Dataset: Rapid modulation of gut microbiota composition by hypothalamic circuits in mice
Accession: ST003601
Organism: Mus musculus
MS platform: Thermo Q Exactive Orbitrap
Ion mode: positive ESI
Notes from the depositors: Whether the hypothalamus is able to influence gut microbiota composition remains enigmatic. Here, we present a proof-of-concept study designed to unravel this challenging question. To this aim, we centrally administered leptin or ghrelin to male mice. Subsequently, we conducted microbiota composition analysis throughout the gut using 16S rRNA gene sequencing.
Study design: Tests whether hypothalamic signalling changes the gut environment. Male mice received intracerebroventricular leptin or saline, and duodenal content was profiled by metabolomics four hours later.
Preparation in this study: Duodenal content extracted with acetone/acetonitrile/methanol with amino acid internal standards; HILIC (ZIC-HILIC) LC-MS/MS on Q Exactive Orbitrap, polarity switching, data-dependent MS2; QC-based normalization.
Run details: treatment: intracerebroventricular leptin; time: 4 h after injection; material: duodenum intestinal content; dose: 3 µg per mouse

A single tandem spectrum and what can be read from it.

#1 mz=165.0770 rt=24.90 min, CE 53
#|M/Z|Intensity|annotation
1|165.0772|100.0|C7H9N4O+ precursor
2|108.0556|9.2|C5H6N3+ (C2H3NO lost)
3|92.0006|8.2|C4N2O+•
4|81.0445|9.5|C4H5N2+ (C3H4N2O lost)
5|77.0913|11.6|
ID: Ion C7H9N4O+, likely [M+H]+ of C7H8N4O; structure open. Likely class: Imidazopyrimidines. This scan alone may not settle the call.
Possible structures for C7H8N4O [M+H]+ (probability): 0.25 6H-purin-6-one, 1,9-dihydro-1,9-dimethyl-, Cn1cnc2c(ncn2C)c1=O | 0.17 1,7-dimethylpurin-6-one, Cn1cnc2ncn(C)c2c1=O | 0.58 none of these
